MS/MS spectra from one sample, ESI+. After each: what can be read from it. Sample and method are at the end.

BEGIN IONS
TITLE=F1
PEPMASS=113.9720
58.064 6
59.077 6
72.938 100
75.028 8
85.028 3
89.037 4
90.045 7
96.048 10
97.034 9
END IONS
Reads as inorganic or metal-containing ion. Confidence 0.80. Observed at 112 s.

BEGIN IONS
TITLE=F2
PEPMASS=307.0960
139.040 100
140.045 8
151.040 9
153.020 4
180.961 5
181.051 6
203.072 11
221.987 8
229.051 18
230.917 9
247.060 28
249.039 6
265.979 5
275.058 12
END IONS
Reads as calcium adduct ion (CaC11H20N2O4Na+). Confidence 0.55. Observed at 110 s.

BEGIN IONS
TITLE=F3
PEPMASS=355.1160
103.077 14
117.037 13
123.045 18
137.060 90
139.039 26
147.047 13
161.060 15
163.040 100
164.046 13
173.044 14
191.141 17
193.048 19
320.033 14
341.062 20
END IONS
Tentative composition C20H19O6+. This scan alone may not settle the call. Confidence 0.71. Observed at 124 s.
Fragment ions: 103.077 C5H11O2+ | 123.045 C7H7O2+ | 137.060 C8H9O2+ | 139.039 C7H7O3+ | 161.060 C10H9O2+ (C10H10O4 lost) | 163.040 C9H7O3+ (C11H12O3 lost) | 173.044 C7H9O5+ (C13H10O lost) | 193.048 C10H9O4+ (C10H10O2 lost)

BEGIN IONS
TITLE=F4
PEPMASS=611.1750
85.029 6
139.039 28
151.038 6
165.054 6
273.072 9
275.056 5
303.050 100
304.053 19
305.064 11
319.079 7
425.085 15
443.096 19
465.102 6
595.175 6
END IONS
Tentative composition C31H31O13+. Confidence 0.57. Observed at 159 s.
Possible structures for C31H30O13 [M+H]+ (probability): Cc1ccc(CCC(=O)OCC2OC(Oc3c(-c4ccc(O)c(O)c4)oc4cc(O)cc(O)c4c3=O)C(O)C(O)C2O)cc1: 29% | O=C(CCCc1ccccc1)OCC1OC(Oc2c(-c3ccc(O)c(O)c3)oc3cc(O)cc(O)c3c2=O)C(O)C(O)C1O: 8% | not listed: 63%
Fragment ions: 85.029 C4H5O2+ | 139.039 C7H7O3+ | 151.038 C8H7O3+ | 165.054 C9H9O3+ | 275.056 C14H11O6+ | 303.050 C15H11O7+ | 305.064 C15H13O7+ | 319.079 C16H15O7+ | 425.085 C22H17O9+ (C9H14O4 lost) | 443.096 C22H19O10+ (C9H12O3 lost) | 465.102 C21H21O12+ (C10H10O lost)

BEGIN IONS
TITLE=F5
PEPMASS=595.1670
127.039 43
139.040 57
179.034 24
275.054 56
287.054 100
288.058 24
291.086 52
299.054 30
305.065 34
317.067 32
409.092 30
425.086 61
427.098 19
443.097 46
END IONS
[M]+ of C27H31O15; a weak lead is Cyanidin-3-O-rutinoside, CC1OC(OCC2OC(Oc3cc4c(O)cc(O)cc4[o+]c3-c3ccc(O)c(O)c3)C(O)C(O)C2O)C(O)C(O)C1O or something close to it. Confidence 0.52. Observed at 106 s.
Possible structures (probability): Cyanidin-3-O-rutinoside, CC1OC(OCC2OC(Oc3cc4c(O)cc(O)cc4[o+]c3-c3ccc(O)c(O)c3)C(O)C(O)C2O)C(O)C(O)C1O as [M]+: 32% | CC1OC(Oc2cc(O)cc3oc(-c4ccc(O)cc4)c(OC4OC(CO)C(O)C(O)C4O)c(=O)c23)C(O)C(O)C1O as [M+H]+: 3% | not listed: 65%
Fragment ions: 127.039 C6H7O3+ | 139.040 C7H7O3+ | 179.034 C9H7O4+ | 275.054 C14H11O6+ | 287.054 C15H11O6+ | 291.086 C15H15O6+ | 299.054 C16H11O6+ | 305.065 C15H13O7+ | 317.067 C16H13O7+ | 443.097 C22H19O10+ (C5H12O5 lost)

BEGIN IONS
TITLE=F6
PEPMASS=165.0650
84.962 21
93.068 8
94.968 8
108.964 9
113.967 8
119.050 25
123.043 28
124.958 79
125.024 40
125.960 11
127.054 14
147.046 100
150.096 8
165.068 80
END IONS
Reads as inorganic or metal-containing ion. This scan alone may not settle the call. Confidence 0.76. Observed at 175 s.

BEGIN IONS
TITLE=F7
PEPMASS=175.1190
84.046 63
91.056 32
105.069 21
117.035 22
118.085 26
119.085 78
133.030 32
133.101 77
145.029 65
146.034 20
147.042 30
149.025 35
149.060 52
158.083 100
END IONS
Tentative composition C6H15N4O2+. This spectrum alone may not be enough to confirm it. Observed at 139 s.

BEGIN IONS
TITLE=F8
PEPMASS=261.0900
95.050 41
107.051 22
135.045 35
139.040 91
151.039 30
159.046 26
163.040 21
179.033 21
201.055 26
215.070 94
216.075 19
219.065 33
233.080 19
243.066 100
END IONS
Reads as metal adduct ion. Confidence 0.57. Observed at 110 s.

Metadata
Source: Camellia sinensis
Run details: material: green tea
Dataset: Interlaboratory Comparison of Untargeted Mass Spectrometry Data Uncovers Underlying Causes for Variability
Keywords: natural products, green tea, comparison
Repository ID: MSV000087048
